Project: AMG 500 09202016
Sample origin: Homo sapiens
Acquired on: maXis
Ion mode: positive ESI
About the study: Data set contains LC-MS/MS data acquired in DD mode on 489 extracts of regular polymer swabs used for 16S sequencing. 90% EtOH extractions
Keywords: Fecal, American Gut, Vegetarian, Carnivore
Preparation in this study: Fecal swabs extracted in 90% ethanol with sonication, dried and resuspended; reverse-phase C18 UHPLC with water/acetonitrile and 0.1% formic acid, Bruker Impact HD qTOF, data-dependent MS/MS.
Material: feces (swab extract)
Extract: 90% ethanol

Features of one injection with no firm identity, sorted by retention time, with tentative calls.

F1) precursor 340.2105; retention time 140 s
80.0541 = 15
89.0596 = 100
91.0757 = 5 [C4H11O2+]
102.0684 = 28
115.0327 = 6
124.0787 = 23
125.0813 = 7
126.0900 = 16
127.0995 = 6
132.0768 = 6
133.0867 = 61
134.0859 = 7
136.0764 = 10 [C8H10NO+]
164.0749 = 11
177.1163 = 12
231.0448 = 6
234.0495 = 6
245.0580 = 6
256.0903 = 7
315.0741 = 7
318.8966 = 6
322.2675 = 6
Call: Best ion formula, uncertain: C18H30NO5+. This scan alone may not settle the call. Estimated probability 0.69.

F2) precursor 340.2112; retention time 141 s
80.0501 = 6 [C5H6N+]
83.0894 = 6
84.0827 = 7
87.0430 = 9 [C4H7O2+]
89.0601 = 91
124.0784 = 20
133.0865 = 100
146.0926 = 12
151.0939 = 6
152.0725 = 7
155.0981 = 20
162.0969 = 8
168.0806 = 9 [C12H10N+]
170.0865 = 7
174.1193 = 7
177.1142 = 35
223.1089 = 6
232.1720 = 6
243.1414 = 7
285.0174 = 7
285.1462 = 10
324.2149 = 7
Call: Best ion formula, uncertain: C18H30NO5+. Estimated probability 0.70.

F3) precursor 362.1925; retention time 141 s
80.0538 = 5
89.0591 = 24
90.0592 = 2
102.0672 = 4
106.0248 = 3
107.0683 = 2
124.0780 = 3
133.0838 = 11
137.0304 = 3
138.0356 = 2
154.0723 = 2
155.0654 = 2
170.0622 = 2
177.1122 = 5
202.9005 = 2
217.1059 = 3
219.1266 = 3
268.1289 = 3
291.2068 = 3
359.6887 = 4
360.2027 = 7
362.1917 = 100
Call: Best ion formula, uncertain: C18H29NNaO5+. Another ion of the same compound would help confirm this.

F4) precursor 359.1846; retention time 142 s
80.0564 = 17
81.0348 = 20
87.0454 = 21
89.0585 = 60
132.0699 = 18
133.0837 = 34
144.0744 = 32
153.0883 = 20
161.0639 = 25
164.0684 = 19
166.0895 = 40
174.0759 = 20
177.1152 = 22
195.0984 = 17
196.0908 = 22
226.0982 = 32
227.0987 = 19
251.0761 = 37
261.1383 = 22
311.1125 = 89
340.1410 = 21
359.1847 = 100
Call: Best ion formula, uncertain: C21H27O5+. This scan alone may not settle the call. Much of the strong signal is not assigned to this ion.

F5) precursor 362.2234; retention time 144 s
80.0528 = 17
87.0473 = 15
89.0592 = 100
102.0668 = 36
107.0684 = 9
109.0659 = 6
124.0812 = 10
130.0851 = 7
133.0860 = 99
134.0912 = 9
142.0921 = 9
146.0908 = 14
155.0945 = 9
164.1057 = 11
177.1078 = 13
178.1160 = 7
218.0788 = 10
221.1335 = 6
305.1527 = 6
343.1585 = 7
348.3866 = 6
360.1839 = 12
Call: Fragments with one fitting formula: 133.0860 C6H13O3+, 89.0592 C4H9O2+. Possible markers: 133.0860 (polyethylene glycol unit), 89.0592 (polyethylene glycol unit). No formula scored well. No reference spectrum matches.

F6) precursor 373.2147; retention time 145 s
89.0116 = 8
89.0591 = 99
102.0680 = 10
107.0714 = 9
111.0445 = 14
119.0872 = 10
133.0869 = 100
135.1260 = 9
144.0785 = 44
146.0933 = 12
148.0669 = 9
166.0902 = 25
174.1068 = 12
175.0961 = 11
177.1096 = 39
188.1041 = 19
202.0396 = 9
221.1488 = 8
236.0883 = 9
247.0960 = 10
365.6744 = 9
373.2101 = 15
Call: Fragments with one fitting formula: 111.0445 C6H7O2+, 89.0591 C4H9O2+. Possible markers: 89.0591 (polyethylene glycol unit). No formula scored well. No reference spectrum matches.

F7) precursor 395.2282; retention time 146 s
87.0437 = 9 [C4H7O2+]
89.0592 = 91 [C4H9O2+]
90.0634 = 16
102.0671 = 7
107.0687 = 7
124.0823 = 7
133.0851 = 100 [C6H13O3+]
134.0879 = 13
138.0941 = 7
144.0758 = 29
155.0988 = 7
166.0873 = 14
177.1116 = 49 [C8H17O4+]
188.1045 = 9
221.1394 = 10 [C10H21O5+]
239.1518 = 7
254.1933 = 12
283.1741 = 17 [C12H27O7+]
393.2052 = 9
393.2326 = 10
393.3021 = 23
395.2261 = 8 [C18H35O9+ (precursor)]
Call: Best ion formula, uncertain: C18H35O9+. This scan alone may not settle the call. Estimated probability 0.74.

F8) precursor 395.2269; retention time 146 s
89.0596 = 100 [C4H9O2+]
90.0650 = 4
102.0655 = 8
124.0813 = 7
131.0701 = 6 [C6H11O3+]
133.0856 = 79 [C6H13O3+]
144.0774 = 27
147.0383 = 3
155.0966 = 9
166.0898 = 28
167.0921 = 7
175.1022 = 4
177.1112 = 30 [C8H17O4+]
188.1022 = 27
210.1203 = 4
265.1659 = 8 [C12H25O6+]
270.1296 = 5
283.1805 = 5
317.0886 = 4
366.1398 = 4
393.2127 = 10
393.2997 = 22
Call: Best ion formula, uncertain: C18H35O9+. This scan alone may not settle the call. Estimated probability 0.74.

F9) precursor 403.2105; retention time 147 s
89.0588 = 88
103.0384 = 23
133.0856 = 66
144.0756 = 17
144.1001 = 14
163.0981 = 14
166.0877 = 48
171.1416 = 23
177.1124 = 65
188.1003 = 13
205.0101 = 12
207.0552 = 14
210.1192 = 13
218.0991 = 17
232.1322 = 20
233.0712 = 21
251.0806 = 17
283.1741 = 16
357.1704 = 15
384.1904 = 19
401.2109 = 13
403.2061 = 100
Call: Fragments with one fitting formula: 144.0756 C5H10N3O2+, 103.0384 C4H7O3+, 89.0588 C4H9O2+. Possible markers: 89.0588 (polyethylene glycol unit). No formula scored well. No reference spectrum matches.

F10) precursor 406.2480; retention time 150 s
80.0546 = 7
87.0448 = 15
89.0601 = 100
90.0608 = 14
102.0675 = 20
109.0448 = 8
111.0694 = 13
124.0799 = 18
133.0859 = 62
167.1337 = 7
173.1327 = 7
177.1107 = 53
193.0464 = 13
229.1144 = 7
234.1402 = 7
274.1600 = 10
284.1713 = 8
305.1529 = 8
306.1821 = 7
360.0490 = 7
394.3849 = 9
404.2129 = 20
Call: Fragments with one fitting formula: 173.1327 C13H17+, 89.0601 C4H9O2+, 87.0448 C4H7O2+. Possible markers: 89.0601 (polyethylene glycol unit). No formula scored well. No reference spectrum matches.

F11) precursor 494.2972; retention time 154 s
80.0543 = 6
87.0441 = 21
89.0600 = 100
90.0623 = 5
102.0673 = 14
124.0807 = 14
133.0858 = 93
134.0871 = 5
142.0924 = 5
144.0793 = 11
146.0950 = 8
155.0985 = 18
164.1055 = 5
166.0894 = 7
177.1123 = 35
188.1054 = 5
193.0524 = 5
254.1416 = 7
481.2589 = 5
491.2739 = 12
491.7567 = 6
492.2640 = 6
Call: Fragments with one fitting formula: 89.0600 C4H9O2+, 87.0441 C4H7O2+. Possible markers: 89.0600 (polyethylene glycol unit). No formula scored well. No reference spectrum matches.

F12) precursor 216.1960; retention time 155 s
86.0488 = 3
86.0979 = 3
95.0856 = 7 [C7H11+]
100.0752 = 13 [C5H10NO+]
109.1061 = 5
156.1786 = 5
157.0878 = 5
170.1045 = 3
173.9828 = 5
190.0973 = 4
193.1248 = 4
198.1852 = 91 [C12H24NO+]
199.1917 = 4
202.1245 = 4
207.1057 = 4
216.1960 = 100 [C12H26NO2+ (precursor)]
Call: Best ion formula, uncertain: C12H26NO2+. Another ion of the same compound would help confirm this. Estimated probability 0.84.

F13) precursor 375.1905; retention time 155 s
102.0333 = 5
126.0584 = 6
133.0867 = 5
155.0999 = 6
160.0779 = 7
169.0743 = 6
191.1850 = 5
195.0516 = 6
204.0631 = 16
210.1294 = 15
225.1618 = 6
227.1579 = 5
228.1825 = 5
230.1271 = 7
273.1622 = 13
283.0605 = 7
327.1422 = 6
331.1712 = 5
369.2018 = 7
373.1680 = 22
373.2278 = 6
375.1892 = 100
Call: Fragments with one fitting formula: 133.0867 C6H13O3+, 102.0333 C7H4N+. Possible markers: 133.0867 (polyethylene glycol unit). No formula scored well. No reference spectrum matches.

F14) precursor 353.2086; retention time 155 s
83.0842 = 4
95.0852 = 2
122.0601 = 2
126.0918 = 7 [C7H12NO+]
136.0756 = 34 [C8H10NO+]
137.0975 = 2
164.0708 = 92 [C9H10NO2+]
165.0719 = 4
182.0807 = 100 [C9H12NO3+]
183.0848 = 13
241.1952 = 2
269.1930 = 4
287.1962 = 2
351.2185 = 3
Call: Best ion formula, uncertain: C18H29N2O5+. Estimated probability 0.71.

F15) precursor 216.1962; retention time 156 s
95.0857 = 4 [C7H11+]
100.0741 = 5
143.0857 = 4
156.1704 = 6
169.9561 = 4
170.0118 = 3
183.0498 = 5
186.9861 = 4
192.0402 = 4
198.1861 = 100 [C12H24NO+]
199.0455 = 8
199.1912 = 13
201.1497 = 5
214.0887 = 9
216.1963 = 60 [C12H26NO2+ (precursor)]
Call: Best ion formula, uncertain: C12H26NO2+. This spectrum alone may not be enough to confirm it. Estimated probability 0.84.

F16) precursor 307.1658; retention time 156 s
97.0634 = 8
99.0785 = 8
122.0593 = 19 [C7H8NO+]
124.0797 = 8
136.0762 = 27 [C8H10NO+]
137.0759 = 8
138.0933 = 20
140.1046 = 13
150.0536 = 15
162.0922 = 10 [C10H12NO+]
164.0733 = 10
174.0902 = 8 [C11H12NO+]
230.1149 = 8
244.1355 = 6
256.1387 = 8
261.1629 = 6
272.1261 = 23 [C16H18NO3+]
273.1314 = 7
289.1547 = 100 [C16H21N2O3+]
290.1461 = 29
305.1129 = 6
305.1441 = 11
Call: Best ion formula, uncertain: C16H23N2O4+. This scan alone may not settle the call. Estimated probability 0.81.

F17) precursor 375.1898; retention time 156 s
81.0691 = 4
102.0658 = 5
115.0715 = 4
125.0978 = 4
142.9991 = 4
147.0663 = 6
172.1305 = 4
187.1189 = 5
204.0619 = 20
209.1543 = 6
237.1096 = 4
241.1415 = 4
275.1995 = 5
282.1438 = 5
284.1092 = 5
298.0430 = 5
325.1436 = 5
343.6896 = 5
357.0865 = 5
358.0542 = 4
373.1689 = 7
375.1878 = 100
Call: Best ion formula, uncertain: C18H28N2NaO5+. Another ion of the same compound would help confirm this.

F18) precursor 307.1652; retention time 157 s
87.0447 = 13 [C4H7O2+]
95.0840 = 23
101.0190 = 12
108.0436 = 15 [C6H6NO+]
122.0596 = 18 [C7H8NO+]
130.0856 = 12 [C6H12NO2+]
145.0748 = 11 [C9H9N2+]
150.0523 = 23
164.0704 = 44 [C9H10NO2+]
175.1197 = 12
190.0661 = 11 [C14H8N+]
202.1190 = 24
230.1237 = 11
243.0959 = 11
244.0948 = 12 [C14H14NO3+]
272.1249 = 46
282.0805 = 11
289.1104 = 20
289.1557 = 100 [C16H21N2O3+]
290.1568 = 20
305.1739 = 18
307.1615 = 19 [C16H23N2O4+ (precursor)]
Call: Likely formula C16H22N2O4 ([M+H]+, ion C16H23N2O4+). Estimated probability 0.74.

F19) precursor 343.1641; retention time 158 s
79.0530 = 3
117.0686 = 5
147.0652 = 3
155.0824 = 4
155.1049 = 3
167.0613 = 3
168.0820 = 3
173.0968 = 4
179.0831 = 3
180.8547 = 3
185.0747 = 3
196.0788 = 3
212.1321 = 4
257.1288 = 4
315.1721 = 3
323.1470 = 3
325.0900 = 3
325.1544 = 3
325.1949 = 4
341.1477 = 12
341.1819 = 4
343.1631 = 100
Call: Composition C17H24N2NaO4+; not identified further. Another ion of the same compound would help confirm this.

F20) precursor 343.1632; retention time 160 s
81.0695 = 3 [C6H9+]
91.0543 = 4 [C7H7+]
95.0892 = 3
111.0448 = 5 [C6H7O2+]
114.0925 = 3
123.1154 = 4
131.0682 = 5
143.0859 = 4 [C11H11+]
184.1354 = 3
189.0022 = 3 [C7H4NNaO4+•]
190.1344 = 4 [C13H18O+•]
194.0804 = 5 [C10H12NO3+]
206.0833 = 6 [C14H10N2+•]
209.1178 = 4 [C12H17O3+]
213.1470 = 3
220.0882 = 3 [C16H12O+•]
267.0968 = 4
293.0914 = 4
315.1663 = 6 [C16H24N2NaO3+]
341.1534 = 11
341.1977 = 5
343.1637 = 100 [C17H24N2NaO4+ (precursor)]
Call: Likely formula C17H24N2O4 ([M+Na]+, ion C17H24N2NaO4+). Another ion of the same compound would help confirm this. Estimated probability 0.86.

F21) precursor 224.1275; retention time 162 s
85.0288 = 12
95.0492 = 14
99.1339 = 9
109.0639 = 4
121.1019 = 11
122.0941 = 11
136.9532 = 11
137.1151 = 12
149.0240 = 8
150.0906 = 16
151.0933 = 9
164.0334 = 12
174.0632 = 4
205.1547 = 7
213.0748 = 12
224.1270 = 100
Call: Best ion formula, uncertain: C12H18NO3+. This scan alone may not settle the call.

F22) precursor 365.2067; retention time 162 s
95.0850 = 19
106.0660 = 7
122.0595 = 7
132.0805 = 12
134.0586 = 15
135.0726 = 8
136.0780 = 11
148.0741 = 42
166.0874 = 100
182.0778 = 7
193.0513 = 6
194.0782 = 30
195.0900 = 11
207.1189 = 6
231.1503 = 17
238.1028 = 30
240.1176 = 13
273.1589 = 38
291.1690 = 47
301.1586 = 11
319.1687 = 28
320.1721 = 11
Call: Fragments with one fitting formula: 132.0805 C9H10N+, 106.0660 C7H8N+, 95.0850 C7H11+. No formula scored well. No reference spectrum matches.
